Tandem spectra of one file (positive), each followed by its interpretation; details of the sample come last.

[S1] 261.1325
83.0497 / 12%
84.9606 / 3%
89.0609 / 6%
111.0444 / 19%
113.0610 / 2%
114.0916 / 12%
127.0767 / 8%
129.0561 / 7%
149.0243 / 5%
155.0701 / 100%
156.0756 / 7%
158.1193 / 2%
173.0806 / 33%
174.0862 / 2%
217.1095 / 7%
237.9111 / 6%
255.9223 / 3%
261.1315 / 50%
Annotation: Probably not a sample metabolite as such: magnesium adduct ion, MgC12H19N3O2+. Estimated probability 0.65. RT = 1.6 min

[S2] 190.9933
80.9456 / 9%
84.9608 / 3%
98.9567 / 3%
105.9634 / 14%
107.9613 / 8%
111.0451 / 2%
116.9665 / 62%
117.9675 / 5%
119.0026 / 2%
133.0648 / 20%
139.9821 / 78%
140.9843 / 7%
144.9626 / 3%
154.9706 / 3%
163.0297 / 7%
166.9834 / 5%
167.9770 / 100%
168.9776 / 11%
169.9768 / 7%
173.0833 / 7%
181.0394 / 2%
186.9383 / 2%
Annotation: Reads as inorganic or metal-containing ion. Estimated probability 0.80. RT = 1.7 min

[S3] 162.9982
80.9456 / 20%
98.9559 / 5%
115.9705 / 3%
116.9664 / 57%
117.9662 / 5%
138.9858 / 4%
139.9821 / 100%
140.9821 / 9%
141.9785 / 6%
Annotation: Reads as inorganic or metal-containing ion. Estimated probability 0.80. RT = 1.5 min

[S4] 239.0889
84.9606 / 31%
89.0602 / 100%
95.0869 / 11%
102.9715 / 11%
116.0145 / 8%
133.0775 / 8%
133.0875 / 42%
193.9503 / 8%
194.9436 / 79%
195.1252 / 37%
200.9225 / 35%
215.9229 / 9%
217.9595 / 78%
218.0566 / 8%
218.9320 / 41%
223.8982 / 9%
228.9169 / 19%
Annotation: Composition C10H16NaO5+; not identified further. Another ion of the same compound would help confirm this. Much of the strong signal is not assigned to this ion. RT = 1.5 min

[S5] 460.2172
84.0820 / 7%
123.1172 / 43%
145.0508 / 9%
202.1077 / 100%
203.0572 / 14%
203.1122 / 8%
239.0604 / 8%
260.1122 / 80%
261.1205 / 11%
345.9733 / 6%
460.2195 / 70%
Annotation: Tentative composition C21H34NO10+. Estimated probability 0.58. RT = 2.0 min.
Candidates for C21H33NO10 [M+H]+, with the chance of each: CC1(C)CC(OC(=O)CCC(=O)O)CC(C)(C)N1CCOC(=O)CCC(=O)OCC(=O)O (in silico), p=0.11; something else, p=0.89

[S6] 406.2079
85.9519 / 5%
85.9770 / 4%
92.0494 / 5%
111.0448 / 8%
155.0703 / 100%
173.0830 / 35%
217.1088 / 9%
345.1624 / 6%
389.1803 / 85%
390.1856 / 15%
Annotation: Losses from the precursor: NH3 to 389.1803. [M+NH4]+ of C18H28O9; a weak lead is 1,4,7,14,17-pentaoxacyclotricosane-8,13,18,23-tetrone, O=C1CCCCC(=O)OCCOC(=O)CCCCC(=O)OCCOCCO1 or something close to it. Estimated probability 0.53. RT = 1.9 min.
Candidates for C18H28O9 [M+NH4]+, with the chance of each: 1,4,7,14,17-pentaoxacyclotricosane-8,13,18,23-tetrone, O=C1CCCCC(=O)OCCOC(=O)CCCCC(=O)OCCOCCO1, p=0.38; something else, p=0.62

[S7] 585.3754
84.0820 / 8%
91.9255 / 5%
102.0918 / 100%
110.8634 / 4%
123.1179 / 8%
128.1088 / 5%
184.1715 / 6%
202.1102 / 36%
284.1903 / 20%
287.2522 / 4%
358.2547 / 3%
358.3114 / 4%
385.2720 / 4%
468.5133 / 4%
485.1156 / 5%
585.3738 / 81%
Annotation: Tentative composition C30H53N2O9+. Estimated probability 0.69. RT = 2.0 min.
Candidates for C30H52N2O9 [M+H]+, with the chance of each: CC1(C)CC(OC(=O)CCC(=O)OC2CC(C)(C)N(CCOC(=O)CCC(=O)O)C(C)(C)C2)CC(C)(C)N1CCO (in silico), p=0.10; something else, p=0.90

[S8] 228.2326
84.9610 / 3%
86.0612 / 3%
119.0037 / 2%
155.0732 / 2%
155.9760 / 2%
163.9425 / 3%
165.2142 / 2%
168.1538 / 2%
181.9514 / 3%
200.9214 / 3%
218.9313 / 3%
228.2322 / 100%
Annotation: Tentative composition C14H30NO+. A better scan would help confirm this. RT = 2.0 min

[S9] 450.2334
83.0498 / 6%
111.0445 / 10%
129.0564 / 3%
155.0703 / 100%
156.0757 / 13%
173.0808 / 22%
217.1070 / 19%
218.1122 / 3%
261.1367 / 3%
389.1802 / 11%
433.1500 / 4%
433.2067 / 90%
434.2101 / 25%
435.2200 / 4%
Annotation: Losses from the precursor: NH3 to 433.2067. [M+NH4]+ of C20H32O10, probably 1,4,7,14,17,20-hexaoxacyclohexacosane-8,13,21,26-tetrone, O=C1CCCCC(=O)OCCOCCOC(=O)CCCCC(=O)OCCOCCO1. Estimated probability 0.74. RT = 1.6 min.
Candidates for C20H32O10 [M+NH4]+, with the chance of each: 1,4,7,14,17,20-hexaoxacyclohexacosane-8,13,21,26-tetrone, O=C1CCCCC(=O)OCCOCCOC(=O)CCCCC(=O)OCCOCCO1, p=0.74; something else, p=0.26

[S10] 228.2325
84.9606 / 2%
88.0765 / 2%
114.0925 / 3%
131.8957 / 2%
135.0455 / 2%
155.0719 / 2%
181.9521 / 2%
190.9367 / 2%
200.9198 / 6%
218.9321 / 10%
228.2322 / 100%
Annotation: Tentative composition C14H30NO+. A better scan would help confirm this. RT = 1.6 min

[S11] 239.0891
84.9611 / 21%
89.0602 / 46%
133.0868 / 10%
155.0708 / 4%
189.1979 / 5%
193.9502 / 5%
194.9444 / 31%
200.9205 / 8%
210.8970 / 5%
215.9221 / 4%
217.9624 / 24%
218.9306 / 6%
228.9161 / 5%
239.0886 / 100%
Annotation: Composition C10H16NaO5+; not identified further. Another ion of the same compound would help confirm this. RT = 1.9 min

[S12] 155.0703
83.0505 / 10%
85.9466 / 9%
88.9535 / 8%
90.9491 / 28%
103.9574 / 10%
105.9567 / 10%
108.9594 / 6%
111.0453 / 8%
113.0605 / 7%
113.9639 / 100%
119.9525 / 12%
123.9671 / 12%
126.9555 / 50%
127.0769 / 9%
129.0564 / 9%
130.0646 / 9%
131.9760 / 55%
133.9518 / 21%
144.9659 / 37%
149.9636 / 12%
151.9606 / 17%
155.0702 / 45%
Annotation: Composition C8H11O3+; not identified further. May be an in-source fragment. Much of the strong signal is not assigned to this ion. RT = 1.6 min

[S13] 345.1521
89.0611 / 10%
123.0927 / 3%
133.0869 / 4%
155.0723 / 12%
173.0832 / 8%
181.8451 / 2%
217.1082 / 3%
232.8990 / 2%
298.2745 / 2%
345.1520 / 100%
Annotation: Tentative composition C14H26NaO8+. Another ion of the same compound would help confirm this. Estimated probability 0.82. RT = 1.9 min

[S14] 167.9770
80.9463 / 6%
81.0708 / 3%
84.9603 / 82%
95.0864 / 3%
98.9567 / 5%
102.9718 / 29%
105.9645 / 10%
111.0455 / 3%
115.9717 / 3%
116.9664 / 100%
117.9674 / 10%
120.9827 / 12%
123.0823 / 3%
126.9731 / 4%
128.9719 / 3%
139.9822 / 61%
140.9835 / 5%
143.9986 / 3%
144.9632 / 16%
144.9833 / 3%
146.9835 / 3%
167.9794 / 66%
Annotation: Reads as inorganic or metal-containing ion. Estimated probability 0.80. RT = 1.9 min

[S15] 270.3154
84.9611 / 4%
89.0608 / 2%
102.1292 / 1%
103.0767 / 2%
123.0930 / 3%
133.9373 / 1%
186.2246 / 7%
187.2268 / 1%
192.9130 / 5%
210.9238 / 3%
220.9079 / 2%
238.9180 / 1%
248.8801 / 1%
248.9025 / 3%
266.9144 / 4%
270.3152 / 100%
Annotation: Tentative composition C18H40N+. A better scan would help confirm this. RT = 1.5 min

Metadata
Species: Homo sapiens
Acquired on: Q Exactive
Preparation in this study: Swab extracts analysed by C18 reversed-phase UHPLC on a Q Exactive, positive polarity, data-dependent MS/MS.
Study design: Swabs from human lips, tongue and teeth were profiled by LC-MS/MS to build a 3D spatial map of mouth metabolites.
Material: mouth swab
Method: C18 RP-UHPLC, Q Exactive, positive mode
Dataset: 3DMouth - A spatial analysis of the human mouth metabolites
